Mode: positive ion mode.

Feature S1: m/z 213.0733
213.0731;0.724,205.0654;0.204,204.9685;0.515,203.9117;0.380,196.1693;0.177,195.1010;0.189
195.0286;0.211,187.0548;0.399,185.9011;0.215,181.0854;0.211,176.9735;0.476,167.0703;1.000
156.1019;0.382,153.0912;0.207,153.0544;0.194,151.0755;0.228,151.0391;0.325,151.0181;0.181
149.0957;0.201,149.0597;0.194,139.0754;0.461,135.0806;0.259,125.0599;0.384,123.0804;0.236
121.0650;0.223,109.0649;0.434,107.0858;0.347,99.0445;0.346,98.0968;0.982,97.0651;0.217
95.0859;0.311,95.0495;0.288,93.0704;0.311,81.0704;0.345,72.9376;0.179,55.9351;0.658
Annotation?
Ion formula probably C8H14NaO5+. The call may need more than this one scan. Eluted at 65 s.

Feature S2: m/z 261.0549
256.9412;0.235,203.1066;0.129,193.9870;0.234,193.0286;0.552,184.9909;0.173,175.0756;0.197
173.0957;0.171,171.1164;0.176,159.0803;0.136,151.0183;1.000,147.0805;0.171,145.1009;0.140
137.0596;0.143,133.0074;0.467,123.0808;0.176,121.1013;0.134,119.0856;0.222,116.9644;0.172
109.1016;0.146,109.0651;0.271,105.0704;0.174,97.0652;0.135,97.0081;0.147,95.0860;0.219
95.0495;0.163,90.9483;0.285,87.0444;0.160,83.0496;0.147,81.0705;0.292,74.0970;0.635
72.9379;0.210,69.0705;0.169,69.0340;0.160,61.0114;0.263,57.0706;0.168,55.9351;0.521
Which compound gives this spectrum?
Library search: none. No confident formula. Low-mass fragments fit 109.1016 C8H13+, 109.0651 C7H9O+, 105.0704 C8H9+, 97.0652 C6H9O+, 95.0860 C7H11+, 95.0495 C6H7O+, 87.0444 C4H7O2+, 83.0496 C5H7O+, 81.0705 C6H9+, 69.0705 C5H9+, 69.0340 C4H5O+. Eluted at 66 s.

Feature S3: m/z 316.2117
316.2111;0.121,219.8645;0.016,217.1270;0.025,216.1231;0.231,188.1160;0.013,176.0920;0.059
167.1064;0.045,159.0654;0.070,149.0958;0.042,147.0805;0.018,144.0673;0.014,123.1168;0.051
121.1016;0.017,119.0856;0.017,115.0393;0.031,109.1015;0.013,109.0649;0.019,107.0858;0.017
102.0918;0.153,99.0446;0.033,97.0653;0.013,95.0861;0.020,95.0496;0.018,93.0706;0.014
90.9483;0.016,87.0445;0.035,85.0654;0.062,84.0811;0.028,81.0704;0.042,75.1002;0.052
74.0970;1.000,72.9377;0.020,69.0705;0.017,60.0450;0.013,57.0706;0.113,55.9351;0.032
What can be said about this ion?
Likely formula C16H29NO5 ([M+H]+, ion C16H30NO5+). Eluted at 66 s.
Fragment ions: 316.2111 C16H30NO5+ precursor; 216.1231 C10H18NO4+ (loss of C6H12O); 176.0920 C7H14NO4+ (loss of C9H16O); 167.1064 C10H15O2+ (loss of C6H15NO3); 159.0654 C7H11O4+ (loss of C9H19NO); 123.1168 C9H15+ (loss of C7H15NO5); 102.0918 C5H12NO+; 85.0654 C5H9O+; 81.0704 C6H9+; 74.0970 C4H12N+; 57.0706 C4H9+
Structure candidates for C16H29NO5 [M+H]+, most likely first: COC(=O)CCC(=O)OCCN1C(C)(C)CC(O)CC1(C)C: 45%; C=C(CC(=O)OC)OOCCN1C(C)(C)CC(O)CC1(C)C: 14%; CC1(C)CC(O)CC(C)(C)N1CCOC(=O)CCCC(=O)O (in silico): 3%; none of these: 38%

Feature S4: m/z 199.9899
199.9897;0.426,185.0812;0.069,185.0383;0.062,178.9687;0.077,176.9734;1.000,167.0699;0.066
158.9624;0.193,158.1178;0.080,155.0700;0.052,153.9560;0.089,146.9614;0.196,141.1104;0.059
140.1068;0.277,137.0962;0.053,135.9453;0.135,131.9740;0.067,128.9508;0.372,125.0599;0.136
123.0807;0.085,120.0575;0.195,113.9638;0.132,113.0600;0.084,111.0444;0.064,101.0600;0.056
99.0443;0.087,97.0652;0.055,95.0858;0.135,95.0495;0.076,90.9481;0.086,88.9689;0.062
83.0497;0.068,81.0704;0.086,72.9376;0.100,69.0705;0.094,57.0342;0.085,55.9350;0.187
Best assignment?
Reads as inorganic or metal-containing ion. A better scan would help confirm this. Eluted at 64 s.

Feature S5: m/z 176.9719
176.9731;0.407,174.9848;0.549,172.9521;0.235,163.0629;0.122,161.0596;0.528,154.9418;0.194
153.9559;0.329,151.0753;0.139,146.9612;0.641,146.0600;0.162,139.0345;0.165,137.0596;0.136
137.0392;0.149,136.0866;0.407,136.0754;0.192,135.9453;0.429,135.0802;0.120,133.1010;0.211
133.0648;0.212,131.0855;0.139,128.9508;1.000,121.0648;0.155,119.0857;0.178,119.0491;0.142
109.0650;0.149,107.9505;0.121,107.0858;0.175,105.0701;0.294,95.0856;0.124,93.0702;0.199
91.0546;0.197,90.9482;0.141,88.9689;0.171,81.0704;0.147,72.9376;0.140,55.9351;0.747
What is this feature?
Likely iron adduct ion: FeC4H6N2ONa+. Eluted at 64 s.

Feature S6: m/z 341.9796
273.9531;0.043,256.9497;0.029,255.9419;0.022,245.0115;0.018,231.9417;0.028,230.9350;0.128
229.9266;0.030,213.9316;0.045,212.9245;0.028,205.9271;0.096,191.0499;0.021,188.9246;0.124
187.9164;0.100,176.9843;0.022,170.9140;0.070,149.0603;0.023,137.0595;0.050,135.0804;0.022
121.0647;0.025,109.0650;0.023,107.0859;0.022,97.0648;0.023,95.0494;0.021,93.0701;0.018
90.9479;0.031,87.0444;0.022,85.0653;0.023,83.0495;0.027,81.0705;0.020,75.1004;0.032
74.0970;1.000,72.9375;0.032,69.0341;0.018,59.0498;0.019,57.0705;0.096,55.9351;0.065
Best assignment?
Reads as inorganic or metal-containing ion. Eluted at 65 s.

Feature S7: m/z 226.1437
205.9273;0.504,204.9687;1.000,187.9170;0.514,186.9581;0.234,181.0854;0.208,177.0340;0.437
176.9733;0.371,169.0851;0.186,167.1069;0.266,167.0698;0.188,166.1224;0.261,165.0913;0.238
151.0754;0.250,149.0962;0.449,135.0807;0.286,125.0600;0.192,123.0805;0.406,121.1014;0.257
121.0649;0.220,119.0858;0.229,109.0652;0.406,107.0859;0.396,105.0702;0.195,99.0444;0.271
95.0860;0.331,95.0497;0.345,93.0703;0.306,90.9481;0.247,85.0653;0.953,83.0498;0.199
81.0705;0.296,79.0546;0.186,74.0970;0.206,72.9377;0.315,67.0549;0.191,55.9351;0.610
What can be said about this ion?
Composition C12H20NO3+; not identified further. Eluted at 66 s.
Fragment ions: 181.0854 C10H13O3+ (loss of C2H7N); 167.1069 C10H15O2+ (loss of C2H5NO); 167.0698 C9H11O3+ (loss of C3H9N); 166.1224 C10H16NO+ (loss of C2H4O2); 165.0913 C10H13O2+ (loss of C2H7NO); 151.0754 C9H11O2+ (loss of C3H9NO); 125.0600 C7H9O2+ (loss of C5H11NO); 121.0649 C8H9O+ (loss of C4H11NO2); 119.0858 C9H11+ (loss of C3H9NO3); 109.0652 C7H9O+ (loss of C5H11NO2); 107.0859 C8H11+ (loss of C4H9NO3); 105.0702 C8H9+ (loss of C4H11NO3); 99.0444 C5H7O2+ (loss of C7H13NO); 95.0860 C7H11+ (loss of C5H9NO3); 95.0497 C6H7O+ (loss of C6H13NO2); 93.0703 C7H9+ (loss of C5H11NO3); 85.0653 C5H9O+ (loss of C7H11NO2); 83.0498 C5H7O+ (loss of C7H13NO2); 81.0705 C6H9+ (loss of C6H11NO3); 79.0546 C6H7+ (loss of C6H13NO3); 67.0549 C5H7+ (loss of C7H13NO3)

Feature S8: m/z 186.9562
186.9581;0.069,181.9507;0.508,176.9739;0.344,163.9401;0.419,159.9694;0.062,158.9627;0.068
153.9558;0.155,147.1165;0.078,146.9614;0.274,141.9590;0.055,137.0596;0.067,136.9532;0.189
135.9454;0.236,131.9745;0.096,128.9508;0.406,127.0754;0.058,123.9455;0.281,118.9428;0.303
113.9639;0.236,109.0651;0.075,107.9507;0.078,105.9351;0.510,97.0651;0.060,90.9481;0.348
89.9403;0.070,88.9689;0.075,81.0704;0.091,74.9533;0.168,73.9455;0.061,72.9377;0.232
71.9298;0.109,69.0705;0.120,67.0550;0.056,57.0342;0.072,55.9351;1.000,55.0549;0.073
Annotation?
Reads as inorganic or metal-containing ion. Eluted at 62 s.

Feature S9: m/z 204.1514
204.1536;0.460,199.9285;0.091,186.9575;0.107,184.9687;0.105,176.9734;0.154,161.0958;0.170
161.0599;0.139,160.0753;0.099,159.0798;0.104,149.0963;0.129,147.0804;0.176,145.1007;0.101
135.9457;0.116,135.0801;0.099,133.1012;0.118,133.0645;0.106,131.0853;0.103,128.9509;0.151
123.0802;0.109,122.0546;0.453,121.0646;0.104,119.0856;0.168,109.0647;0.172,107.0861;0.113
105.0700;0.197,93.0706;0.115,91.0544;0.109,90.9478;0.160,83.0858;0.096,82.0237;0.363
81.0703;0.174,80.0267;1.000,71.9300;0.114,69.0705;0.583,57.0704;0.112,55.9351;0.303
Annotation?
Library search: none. No confident formula. Low-mass fragments fit 119.0856 C9H11+, 107.0861 C8H11+, 105.0700 C8H9+, 93.0706 C7H9+, 91.0544 C7H7+, 83.0858 C6H11+, 81.0703 C6H9+, 69.0705 C5H9+, 57.0704 C4H9+. Eluted at 62 s.

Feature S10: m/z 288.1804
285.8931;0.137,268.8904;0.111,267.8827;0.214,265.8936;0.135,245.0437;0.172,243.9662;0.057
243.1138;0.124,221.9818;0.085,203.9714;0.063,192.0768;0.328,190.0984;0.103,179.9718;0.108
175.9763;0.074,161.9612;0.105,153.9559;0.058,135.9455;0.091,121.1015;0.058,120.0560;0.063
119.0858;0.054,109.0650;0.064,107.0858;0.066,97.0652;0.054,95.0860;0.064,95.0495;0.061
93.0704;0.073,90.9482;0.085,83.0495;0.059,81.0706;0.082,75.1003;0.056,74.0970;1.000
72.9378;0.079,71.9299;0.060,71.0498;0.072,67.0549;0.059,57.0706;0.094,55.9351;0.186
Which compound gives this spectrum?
Composition C14H26NO5+; not identified further. Eluted at 66 s.

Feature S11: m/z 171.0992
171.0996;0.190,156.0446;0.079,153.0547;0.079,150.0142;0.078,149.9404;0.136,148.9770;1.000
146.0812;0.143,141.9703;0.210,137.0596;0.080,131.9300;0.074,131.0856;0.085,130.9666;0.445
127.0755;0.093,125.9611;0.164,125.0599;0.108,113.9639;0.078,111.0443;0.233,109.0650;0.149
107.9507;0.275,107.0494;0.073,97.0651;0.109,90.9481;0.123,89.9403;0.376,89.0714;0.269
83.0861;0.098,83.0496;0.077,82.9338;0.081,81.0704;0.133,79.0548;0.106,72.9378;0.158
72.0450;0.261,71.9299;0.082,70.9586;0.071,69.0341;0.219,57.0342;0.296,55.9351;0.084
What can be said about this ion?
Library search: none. No confident formula. Low-mass fragments fit 127.0755 C7H11O2+, 125.0599 C7H9O2+, 111.0443 C6H7O2+, 97.0651 C6H9O+. Eluted at 67 s.

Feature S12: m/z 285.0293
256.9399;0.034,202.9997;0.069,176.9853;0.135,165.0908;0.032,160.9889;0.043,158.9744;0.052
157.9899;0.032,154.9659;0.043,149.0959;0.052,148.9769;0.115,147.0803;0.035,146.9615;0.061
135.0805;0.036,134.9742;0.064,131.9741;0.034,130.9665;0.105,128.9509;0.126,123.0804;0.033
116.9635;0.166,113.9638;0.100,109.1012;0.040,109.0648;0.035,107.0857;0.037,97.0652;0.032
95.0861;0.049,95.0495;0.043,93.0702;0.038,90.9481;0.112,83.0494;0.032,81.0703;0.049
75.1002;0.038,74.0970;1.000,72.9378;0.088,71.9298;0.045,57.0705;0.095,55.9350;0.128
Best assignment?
Likely iron adduct ion: FeC10H15NO5+. Eluted at 62 s.

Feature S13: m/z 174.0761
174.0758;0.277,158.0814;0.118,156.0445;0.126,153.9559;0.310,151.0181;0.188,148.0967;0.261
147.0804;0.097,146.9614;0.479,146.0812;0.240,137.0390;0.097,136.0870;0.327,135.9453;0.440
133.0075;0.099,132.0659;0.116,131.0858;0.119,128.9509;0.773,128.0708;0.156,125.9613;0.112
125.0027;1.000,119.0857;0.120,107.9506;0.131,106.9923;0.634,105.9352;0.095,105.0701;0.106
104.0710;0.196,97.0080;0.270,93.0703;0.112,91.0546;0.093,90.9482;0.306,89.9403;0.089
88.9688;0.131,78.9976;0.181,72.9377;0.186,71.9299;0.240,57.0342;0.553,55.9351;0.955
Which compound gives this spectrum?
Ion formula probably C7H12NO4+. A better scan would help confirm this. Some main peaks are unassigned, so the spectrum may be mixed. Eluted at 67 s.

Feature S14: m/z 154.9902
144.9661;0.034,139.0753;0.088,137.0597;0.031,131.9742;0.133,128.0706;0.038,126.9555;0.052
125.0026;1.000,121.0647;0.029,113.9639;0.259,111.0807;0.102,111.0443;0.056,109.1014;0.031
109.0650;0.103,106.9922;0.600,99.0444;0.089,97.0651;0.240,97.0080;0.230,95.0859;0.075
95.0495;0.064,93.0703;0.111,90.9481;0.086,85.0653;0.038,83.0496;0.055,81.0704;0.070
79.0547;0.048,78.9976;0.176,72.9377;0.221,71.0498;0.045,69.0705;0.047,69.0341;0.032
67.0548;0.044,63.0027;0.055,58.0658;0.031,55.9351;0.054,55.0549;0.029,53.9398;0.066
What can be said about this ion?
Likely iron adduct ion: FeC4H7N2O+. A better scan would help confirm this. Eluted at 66 s.

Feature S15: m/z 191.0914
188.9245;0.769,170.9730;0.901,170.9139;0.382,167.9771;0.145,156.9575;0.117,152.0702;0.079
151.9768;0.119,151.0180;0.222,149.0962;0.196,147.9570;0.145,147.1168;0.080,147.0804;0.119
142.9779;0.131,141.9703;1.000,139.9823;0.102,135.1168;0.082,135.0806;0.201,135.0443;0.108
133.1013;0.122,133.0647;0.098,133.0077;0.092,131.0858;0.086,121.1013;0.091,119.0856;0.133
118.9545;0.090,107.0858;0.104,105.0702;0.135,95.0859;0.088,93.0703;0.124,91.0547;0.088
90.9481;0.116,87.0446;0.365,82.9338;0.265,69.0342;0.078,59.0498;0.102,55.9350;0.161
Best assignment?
Ion formula probably C8H15O5+. The call may need more than this one scan. Some main peaks are unassigned, so the spectrum may be mixed. Eluted at 64 s.

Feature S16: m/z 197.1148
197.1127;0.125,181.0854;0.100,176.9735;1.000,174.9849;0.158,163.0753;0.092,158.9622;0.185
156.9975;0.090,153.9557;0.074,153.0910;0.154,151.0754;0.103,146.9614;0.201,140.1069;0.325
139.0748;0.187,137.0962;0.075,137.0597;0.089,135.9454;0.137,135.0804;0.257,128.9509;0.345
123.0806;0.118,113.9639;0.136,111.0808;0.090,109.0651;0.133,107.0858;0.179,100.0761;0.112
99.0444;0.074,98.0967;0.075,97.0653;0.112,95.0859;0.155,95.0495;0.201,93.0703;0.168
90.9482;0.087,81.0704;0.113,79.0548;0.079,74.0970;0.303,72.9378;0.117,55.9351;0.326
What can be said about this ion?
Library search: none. No confident formula. Low-mass fragments fit 140.1069 C8H14NO+, 74.0970 C4H12N+. Eluted at 61 s.

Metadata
Source given for the study: environmental samples
Mass spectrometer: Q Exactive HF
Preparation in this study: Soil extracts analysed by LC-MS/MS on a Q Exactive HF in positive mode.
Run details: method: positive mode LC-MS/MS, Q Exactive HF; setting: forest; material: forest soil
Dataset: Tuebingen Forest Soil Meta-Metabolome
